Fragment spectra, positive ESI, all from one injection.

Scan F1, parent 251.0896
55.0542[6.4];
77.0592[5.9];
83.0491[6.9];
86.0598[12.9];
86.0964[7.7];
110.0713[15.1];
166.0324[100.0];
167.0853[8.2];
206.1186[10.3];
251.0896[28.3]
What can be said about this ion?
Low-mass fragments fit 110.0713 C5H8N3+, 86.0964 C5H12N+, 86.0598 C4H8NO+, 83.0491 C5H7O+, 77.0592 C3H9O2+, 55.0542 C4H7+. Commonly read as 110.0713 (histidine immonium), though other structures fit. RT = 143 s

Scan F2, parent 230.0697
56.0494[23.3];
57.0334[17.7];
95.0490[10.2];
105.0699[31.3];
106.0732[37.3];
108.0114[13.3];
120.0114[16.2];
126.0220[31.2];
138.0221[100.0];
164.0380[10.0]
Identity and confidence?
Likely TES, O=S(=O)(O)CCNC(CO)(CO)CO (C6H15NO6S, [M+H]+). Likely class: Organic sulfonic acids and derivatives. RT = 153 s.
Chance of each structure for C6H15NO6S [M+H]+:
- 0.83 TES, O=S(=O)(O)CCNC(CO)(CO)CO
- 0.17 not listed
Peak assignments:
- 56.0494 C3H6N+
- 57.0334 C3H5O+
- 95.0490 C6H7O+
- 108.0114 C2H6NO2S+
- 120.0114 C3H6NO2S+
- 126.0220 C2H8NO3S+
- 138.0221 C3H8NO3S+ (loss of C3H8O3)
- 164.0380 C5H10NO3S+ (loss of CH6O3)

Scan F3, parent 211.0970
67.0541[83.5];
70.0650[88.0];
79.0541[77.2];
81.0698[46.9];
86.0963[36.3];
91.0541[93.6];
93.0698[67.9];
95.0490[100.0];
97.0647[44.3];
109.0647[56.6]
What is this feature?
Precursor loses C5H8O4 to 79.0541. Low-mass fragments fit 109.0647 C7H9O+, 97.0647 C6H9O+, 95.0490 C6H7O+, 93.0698 C7H9+, 91.0541 C7H7+, 81.0698 C6H9+, 79.0541 C6H7+, 70.0650 C4H8N+, 67.0541 C5H7+. Commonly read as 91.0541 (benzyl or tropylium), 70.0650 (proline immonium), though other structures fit. RT = 152 s

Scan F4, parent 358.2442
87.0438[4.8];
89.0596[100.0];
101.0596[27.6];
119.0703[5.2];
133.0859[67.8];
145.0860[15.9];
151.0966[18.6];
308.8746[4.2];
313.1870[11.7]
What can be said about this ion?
C15H36NO8+; most likely C15H32O8 as [M+NH4]+. No structure assigned. RT = 144 s.
Peak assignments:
- 87.0438 C4H7O2+
- 89.0596 C4H9O2+
- 101.0596 C5H9O2+
- 119.0703 C5H11O3+
- 133.0859 C6H13O3+
- 145.0860 C7H13O3+
- 151.0966 C6H15O4+

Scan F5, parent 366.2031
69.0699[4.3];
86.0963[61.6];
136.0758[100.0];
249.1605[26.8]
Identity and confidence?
[M+H]+ of C18H27N3O5; a weak lead is Tyr-Leu-Ala, CC(C)CC(NC(=O)C(N)Cc1ccc(O)cc1)C(=O)NC(C)C(=O)O or something close to it. RT = 149 s.
Chance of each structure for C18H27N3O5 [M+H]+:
- 0.08 Tyr-Leu-Ala, CC(C)CC(NC(=O)C(N)Cc1ccc(O)cc1)C(=O)NC(C)C(=O)O
- 0.03 Tyr-Ile-Ala, CCC(C)C(NC(=O)C(N)Cc1ccc(O)cc1)C(=O)NC(C)C(=O)O
- 0.89 not listed
Peak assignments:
- 69.0699 C5H9+
- 86.0963 C5H12N+
- 136.0758 C8H10NO+
- 249.1605 C14H21N2O2+

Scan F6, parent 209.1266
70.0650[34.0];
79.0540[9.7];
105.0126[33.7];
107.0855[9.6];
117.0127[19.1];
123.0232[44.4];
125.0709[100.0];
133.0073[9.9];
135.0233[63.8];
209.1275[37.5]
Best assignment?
Low-mass fragments fit 125.0709 C6H9N2O+, 107.0855 C8H11+, 79.0540 C6H7+, 70.0650 C4H8N+. Commonly read as 70.0650 (proline immonium), though other structures fit. RT = 158 s

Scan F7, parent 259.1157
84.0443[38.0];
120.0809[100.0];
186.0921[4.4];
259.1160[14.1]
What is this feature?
Low-mass fragments fit 120.0809 C8H10N+, 84.0443 C4H6NO+. Commonly read as 120.0809 (phenylalanine immonium), 84.0443 (glutamate or glutamine fragment), though other structures fit. RT = 157 s

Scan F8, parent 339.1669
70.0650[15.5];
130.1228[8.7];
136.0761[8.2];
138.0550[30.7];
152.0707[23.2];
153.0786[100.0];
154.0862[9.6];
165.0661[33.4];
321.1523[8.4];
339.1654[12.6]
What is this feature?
Tentative composition C15H23N4O5+. This ion alone may not settle the call. RT = 145 s.
Peak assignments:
- 70.0650 C4H8N+
- 130.1228 C7H16NO+
- 136.0761 C8H10NO+
- 138.0550 C7H8NO2+
- 152.0707 C8H10NO2+
- 153.0786 C8H11NO2+•
- 154.0862 C8H12NO2+
- 165.0661 C8H9N2O2+
- 339.1654 C15H23N4O5+ (precursor)

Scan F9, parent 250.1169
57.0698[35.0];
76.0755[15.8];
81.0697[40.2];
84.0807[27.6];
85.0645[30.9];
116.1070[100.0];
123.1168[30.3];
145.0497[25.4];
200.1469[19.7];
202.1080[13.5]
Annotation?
C10H17N3NaO3+; most likely C10H17N3O3 as [M+Na]+. No structure assigned. Likely class: Carboxylic acids and derivatives. This ion alone may not settle the call. RT = 150 s.
Peak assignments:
- 57.0698 C4H9+
- 76.0755 C3H10NO+
- 81.0697 C6H9+
- 84.0807 C5H10N+
- 85.0645 C5H9O+
- 116.1070 C6H14NO+
- 123.1168 C9H15+
- 145.0497 C7H8NNaO+•

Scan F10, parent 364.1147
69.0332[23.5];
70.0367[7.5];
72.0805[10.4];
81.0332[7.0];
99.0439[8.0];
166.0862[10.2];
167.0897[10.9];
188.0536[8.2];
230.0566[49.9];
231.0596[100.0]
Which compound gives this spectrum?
C16H18N3O7+; most likely C16H17N3O7 as [M+H]+. No structure assigned. RT = 154 s

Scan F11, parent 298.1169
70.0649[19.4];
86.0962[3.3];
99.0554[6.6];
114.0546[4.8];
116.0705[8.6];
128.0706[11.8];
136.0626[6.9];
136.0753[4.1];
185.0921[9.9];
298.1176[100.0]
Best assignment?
[M+Na]+ of C14H17N3O3; a weak lead is tryptophylalanine, CC(NC(=O)C(N)Cc1c[nH]c2ccccc12)C(=O)O or something close to it. Likely class: Carboxylic acids and derivatives. This ion alone may not settle the call. RT = 155 s.
Peak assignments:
- 70.0649 C4H8N+
- 86.0962 C5H12N+
- 99.0554 C4H7N2O+
- 114.0546 C5H8NO2+
- 116.0705 C5H10NO2+
- 128.0706 C6H10NO2+
- 136.0626 C7H8N2O+•
- 136.0753 C8H10NO+
- 185.0921 C8H13N2O3+
- 298.1176 C14H17N3NaO3+ (precursor)

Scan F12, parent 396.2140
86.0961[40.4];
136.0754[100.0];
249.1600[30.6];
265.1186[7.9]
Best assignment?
[M+H]+ of C19H29N3O6; a weak lead is Tyr-Leu-Thr, CC(C)CC(NC(=O)C(N)Cc1ccc(O)cc1)C(=O)NC(C(=O)O)C(C)O or something close to it. RT = 151 s.
Peak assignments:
- 86.0961 C5H12N+
- 136.0754 C8H10NO+
- 249.1600 C14H21N2O2+
- 265.1186 C13H17N2O4+

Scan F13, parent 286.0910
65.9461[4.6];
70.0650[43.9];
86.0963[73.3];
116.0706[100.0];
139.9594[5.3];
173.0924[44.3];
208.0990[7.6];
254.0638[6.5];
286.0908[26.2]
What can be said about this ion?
Low-mass fragments fit 116.0706 C5H10NO2+, 86.0963 C5H12N+, 70.0650 C4H8N+. Commonly read as 86.0963 (leucine or isoleucine immonium), 70.0650 (proline immonium), though other structures fit. RT = 146 s

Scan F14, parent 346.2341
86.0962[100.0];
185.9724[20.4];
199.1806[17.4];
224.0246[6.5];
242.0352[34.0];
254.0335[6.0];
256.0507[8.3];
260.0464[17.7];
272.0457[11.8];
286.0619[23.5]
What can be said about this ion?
Tentative composition C16H32N3O5+. RT = 153 s.
Chance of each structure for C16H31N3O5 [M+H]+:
- 0.14 Ile-Ile-Thr, CCC(C)C(N)C(=O)NC(C(=O)NC(C(=O)O)C(C)O)C(C)CC
- 0.10 Leu-Ile-Thr, CCC(C)C(NC(=O)C(N)CC(C)C)C(=O)NC(C(=O)O)C(C)O
- 0.05 Ile-Leu-Thr, CCC(C)C(N)C(=O)NC(CC(C)C)C(=O)NC(C(=O)O)C(C)O
- 0.71 not listed
Peak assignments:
- 86.0962 C5H12N+
- 199.1806 C11H23N2O+

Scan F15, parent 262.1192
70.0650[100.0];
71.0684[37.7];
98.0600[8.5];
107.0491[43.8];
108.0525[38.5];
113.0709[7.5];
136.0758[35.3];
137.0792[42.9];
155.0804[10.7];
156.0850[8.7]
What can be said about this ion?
[M+H]+ of C13H15N3O3; probably Trp-gly, NC(Cc1c[nH]c2ccccc12)C(=O)NCC(=O)O or a near isomer. Likely class: Carboxylic acids and derivatives. This scan alone may not settle the call. RT = 156 s.
Chance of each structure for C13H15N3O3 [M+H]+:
- 0.71 Trp-gly, NC(Cc1c[nH]c2ccccc12)C(=O)NCC(=O)O
- 0.29 not listed
Peak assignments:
- 70.0650 C4H8N+
- 98.0600 C5H8NO+
- 107.0491 C7H7O+
- 113.0709 C5H9N2O+
- 136.0758 C8H10NO+

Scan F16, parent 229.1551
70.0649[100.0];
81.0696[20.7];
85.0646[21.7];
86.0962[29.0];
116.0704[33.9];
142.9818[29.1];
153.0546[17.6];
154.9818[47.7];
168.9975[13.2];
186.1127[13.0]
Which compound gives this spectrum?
C11H21N2O3+; most likely C11H20N2O3 as [M+H]+. No structure assigned. Likely class: Carboxylic acids and derivatives. RT = 143 s.
Peak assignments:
- 70.0649 C4H8N+
- 81.0696 C6H9+
- 85.0646 C5H9O+
- 86.0962 C5H12N+
- 116.0704 C5H10NO2+
- 186.1127 C9H16NO3+ (loss of C2H5N)

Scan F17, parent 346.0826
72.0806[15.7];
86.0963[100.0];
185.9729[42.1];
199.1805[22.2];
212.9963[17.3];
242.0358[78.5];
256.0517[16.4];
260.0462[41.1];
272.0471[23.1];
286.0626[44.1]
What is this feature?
Low-mass fragments fit 86.0963 C5H12N+, 72.0806 C4H10N+. Commonly read as 86.0963 (leucine or isoleucine immonium), though other structures fit. RT = 154 s

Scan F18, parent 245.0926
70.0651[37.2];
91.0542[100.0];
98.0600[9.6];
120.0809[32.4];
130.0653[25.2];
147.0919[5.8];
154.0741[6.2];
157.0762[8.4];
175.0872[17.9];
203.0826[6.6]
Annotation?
C13H13N2O3+; most likely C13H12N2O3 as [M+H]+. No structure assigned. RT = 156 s.
Chance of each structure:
- 0.18 1-acetyl-3-benzylidenepiperazine-2,5-dione, CC(=O)N1CC(=O)NC(=Cc2ccccc2)C1=O as [M+H]+
- 0.11 O=C(O)CC1NC(=O)C(Cc2ccccc2)NC1=O as [M+H-H2O]+
- 0.71 not listed
Peak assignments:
- 70.0651 C4H8N+
- 91.0542 C7H7+
- 98.0600 C5H8NO+
- 120.0809 C8H10N+
- 130.0653 C9H8N+
- 147.0919 C9H11N2+ (loss of C4H2O3)
- 157.0762 C10H9N2+ (loss of C3H4O3)
- 175.0872 C10H11N2O+ (loss of C3H2O2)

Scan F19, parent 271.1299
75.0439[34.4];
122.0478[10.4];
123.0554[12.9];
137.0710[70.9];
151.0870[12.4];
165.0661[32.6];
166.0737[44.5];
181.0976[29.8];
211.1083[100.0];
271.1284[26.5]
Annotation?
Formula candidates: C12H19N2O5+ (89% of fragment height). Precursor loses C2H4O2 to 211.1083. Low-mass fragments fit 151.0870 C8H11N2O+, 137.0710 C7H9N2O+, 123.0554 C6H7N2O+, 75.0439 C3H7O2+. RT = 148 s

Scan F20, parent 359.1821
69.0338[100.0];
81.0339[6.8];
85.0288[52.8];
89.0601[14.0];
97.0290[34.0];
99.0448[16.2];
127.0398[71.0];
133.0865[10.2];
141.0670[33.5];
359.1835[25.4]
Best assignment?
Low-mass fragments fit 133.0865 C6H13O3+, 97.0290 C5H5O2+, 89.0601 C4H9O2+, 85.0288 C4H5O2+, 81.0339 C5H5O+, 69.0338 C4H5O+. RT = 145 s

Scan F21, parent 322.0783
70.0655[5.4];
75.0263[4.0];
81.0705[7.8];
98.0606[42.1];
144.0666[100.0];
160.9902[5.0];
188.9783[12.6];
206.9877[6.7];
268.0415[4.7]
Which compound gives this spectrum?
Low-mass fragments fit 98.0606 C5H8NO+, 81.0705 C6H9+, 70.0655 C4H8N+. RT = 155 s

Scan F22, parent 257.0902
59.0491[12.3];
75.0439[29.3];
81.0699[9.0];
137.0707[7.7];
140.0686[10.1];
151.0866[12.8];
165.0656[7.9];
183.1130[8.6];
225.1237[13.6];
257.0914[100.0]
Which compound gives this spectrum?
Low-mass fragments fit 151.0866 C8H11N2O+, 137.0707 C7H9N2O+, 81.0699 C6H9+, 75.0439 C3H7O2+, 59.0491 C3H7O+. RT = 148 s

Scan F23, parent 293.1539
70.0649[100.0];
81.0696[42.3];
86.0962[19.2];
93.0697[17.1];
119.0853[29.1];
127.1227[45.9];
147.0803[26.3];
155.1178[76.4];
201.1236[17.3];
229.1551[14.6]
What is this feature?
Formula candidates: C12H25N2O4S+ (90% of fragment height). Low-mass fragments fit 155.1178 C8H15N2O+, 127.1227 C7H15N2+, 119.0853 C9H11+, 93.0697 C7H9+, 86.0962 C5H12N+, 81.0696 C6H9+, 70.0649 C4H8N+. Commonly read as 86.0962 (leucine or isoleucine immonium), 70.0649 (proline immonium), though other structures fit. RT = 147 s

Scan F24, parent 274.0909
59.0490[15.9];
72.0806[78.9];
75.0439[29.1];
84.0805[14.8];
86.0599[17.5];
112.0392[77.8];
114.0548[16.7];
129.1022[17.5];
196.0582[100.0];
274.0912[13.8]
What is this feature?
Formula candidates: C9H17NNaO7+ (85% of fragment height). Low-mass fragments fit 114.0548 C5H8NO2+, 112.0392 C5H6NO2+, 86.0599 C4H8NO+, 84.0805 C5H10N+, 75.0439 C3H7O2+, 72.0806 C4H10N+, 59.0490 C3H7O+. RT = 144 s

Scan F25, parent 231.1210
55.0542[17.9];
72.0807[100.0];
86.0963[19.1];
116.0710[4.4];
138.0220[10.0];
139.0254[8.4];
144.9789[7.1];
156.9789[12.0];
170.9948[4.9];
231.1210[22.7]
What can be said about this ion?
Low-mass fragments fit 86.0963 C5H12N+, 72.0807 C4H10N+, 55.0542 C4H7+. Commonly read as 86.0963 (leucine or isoleucine immonium), though other structures fit. RT = 145 s

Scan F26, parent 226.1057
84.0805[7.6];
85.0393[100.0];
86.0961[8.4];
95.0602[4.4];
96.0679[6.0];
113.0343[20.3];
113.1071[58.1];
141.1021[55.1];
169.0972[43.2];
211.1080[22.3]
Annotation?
Ion formula C9H17NNaO4+; adduct and structure open. This ion alone may not settle the call. Some main peaks are unassigned, so the spectrum may be mixed. RT = 149 s

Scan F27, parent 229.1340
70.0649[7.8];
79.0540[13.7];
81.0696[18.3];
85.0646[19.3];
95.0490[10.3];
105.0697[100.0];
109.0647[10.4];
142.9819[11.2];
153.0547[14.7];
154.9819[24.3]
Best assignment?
C14H17N2O+; most likely C14H16N2O as [M+H]+. No structure assigned. RT = 155 s.
Peak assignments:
- 70.0649 C4H8N+
- 79.0540 C6H7+
- 81.0696 C6H9+
- 85.0646 C5H9O+
- 95.0490 C6H7O+
- 105.0697 C8H9+
- 109.0647 C7H9O+

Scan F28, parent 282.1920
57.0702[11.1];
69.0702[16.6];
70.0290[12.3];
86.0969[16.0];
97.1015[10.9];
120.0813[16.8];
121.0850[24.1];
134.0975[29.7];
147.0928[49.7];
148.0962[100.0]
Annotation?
Low-mass fragments fit 148.0962 C6H14NO3+, 86.0969 C5H12N+, 70.0290 C3H4NO+, 69.0702 C5H9+, 57.0702 C4H9+. Commonly read as 86.0969 (leucine or isoleucine immonium), though other structures fit. RT = 157 s

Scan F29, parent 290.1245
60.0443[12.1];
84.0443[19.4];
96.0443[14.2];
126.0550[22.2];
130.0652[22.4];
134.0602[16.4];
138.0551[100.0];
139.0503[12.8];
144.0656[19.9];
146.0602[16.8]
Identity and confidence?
Tentative composition C12H20NO7+. This scan alone may not settle the call. RT = 154 s.
Chance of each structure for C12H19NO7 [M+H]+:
- 0.10 C=C(C)C(=O)OC1OC(CO)C(O)C(O)C1NC(C)=O
- 0.03 CC(=O)N(C(=O)C1CC1)C1C(O)OC(CO)C(O)C1O (in silico)
- 0.87 not listed
Peak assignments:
- 60.0443 C2H6NO+
- 84.0443 C4H6NO+
- 96.0443 C5H6NO+
- 126.0550 C6H8NO2+
- 130.0652 C9H8N+
- 134.0602 C8H8NO+
- 138.0551 C7H8NO2+
- 144.0656 C6H10NO3+
- 146.0602 C9H8NO+

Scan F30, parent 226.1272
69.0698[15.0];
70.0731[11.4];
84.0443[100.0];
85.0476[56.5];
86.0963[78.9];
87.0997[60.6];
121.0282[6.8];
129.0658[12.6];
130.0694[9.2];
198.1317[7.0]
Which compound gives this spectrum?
Ion formula C11H17N2O3+; adduct and structure open. What was isolated is the M+1 isotope of that ion. RT = 149 s

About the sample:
Organism: Streptomyces coelicolor
Instrument: Orbitrap ID-X
Sample: method: Orbitrap ID-X LC-MS/MS; extract: butanol
Study: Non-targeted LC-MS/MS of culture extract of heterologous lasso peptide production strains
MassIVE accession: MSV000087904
